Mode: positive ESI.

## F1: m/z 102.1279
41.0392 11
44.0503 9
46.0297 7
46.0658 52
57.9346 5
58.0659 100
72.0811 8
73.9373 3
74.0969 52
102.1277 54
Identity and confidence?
[M+H]+ of C6H15N; a weak lead is Triethylamine, CCN(CC)CC or something close to it. Likely class: Organonitrogen compounds. Confidence 0.50. Retention 57.6 min.
Ranked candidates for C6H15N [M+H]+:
  Triethylamine, CCN(CC)CC (48%)
  other (52%)
Annotated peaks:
  102.1277 C6H16N+ precursor
  74.0969 C4H12N+
  72.0811 C4H10N+
  58.0659 C3H8N+
  46.0658 C2H8N+
  44.0503 C2H6N+
  41.0392 C3H5+

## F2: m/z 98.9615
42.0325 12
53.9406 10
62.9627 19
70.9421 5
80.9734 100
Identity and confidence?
Reads as inorganic or metal-containing ion. Confidence 0.80. Retention 56.9 min.

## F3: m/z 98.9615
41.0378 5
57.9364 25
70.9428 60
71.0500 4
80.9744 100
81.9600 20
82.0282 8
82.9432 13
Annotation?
Reads as inorganic or metal-containing ion. A better scan would help confirm this. Confidence 0.78. Retention 58.0 min.

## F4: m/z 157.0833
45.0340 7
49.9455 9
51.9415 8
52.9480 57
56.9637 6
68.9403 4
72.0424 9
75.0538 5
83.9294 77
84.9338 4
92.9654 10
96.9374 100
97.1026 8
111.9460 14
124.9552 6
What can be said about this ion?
Reads as inorganic or metal-containing ion. Confidence 0.80. Retention 58.0 min.

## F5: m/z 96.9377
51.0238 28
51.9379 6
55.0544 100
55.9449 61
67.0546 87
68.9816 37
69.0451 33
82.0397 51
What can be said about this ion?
Formula: undetermined. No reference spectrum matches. Retention 57.7 min.

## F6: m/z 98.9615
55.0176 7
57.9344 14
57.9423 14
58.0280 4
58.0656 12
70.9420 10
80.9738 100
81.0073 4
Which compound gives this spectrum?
Reads as inorganic or metal-containing ion. Confidence 0.80. Retention 57.5 min.

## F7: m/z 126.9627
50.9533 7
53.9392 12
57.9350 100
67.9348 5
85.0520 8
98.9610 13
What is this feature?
Reads as inorganic or metal-containing ion. Confidence 0.80. Retention 57.4 min.

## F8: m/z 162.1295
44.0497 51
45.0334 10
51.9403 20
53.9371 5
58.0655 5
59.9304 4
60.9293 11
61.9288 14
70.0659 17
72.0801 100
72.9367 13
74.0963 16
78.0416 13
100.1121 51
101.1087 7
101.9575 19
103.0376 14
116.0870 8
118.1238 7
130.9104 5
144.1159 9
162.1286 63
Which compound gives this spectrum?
Low-mass fragments fit 100.1121 C6H14N+, 74.0963 C4H12N+, 72.0801 C4H10N+, 70.0659 C4H8N+, 44.0497 C2H6N+. Formula: undetermined. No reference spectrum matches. Retention 57.6 min.

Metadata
Species: Homo sapiens
Acquired on: 6545 Q-TOF LC/MS
Project: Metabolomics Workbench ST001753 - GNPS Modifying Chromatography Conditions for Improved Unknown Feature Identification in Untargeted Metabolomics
Keywords: GNPS
Repository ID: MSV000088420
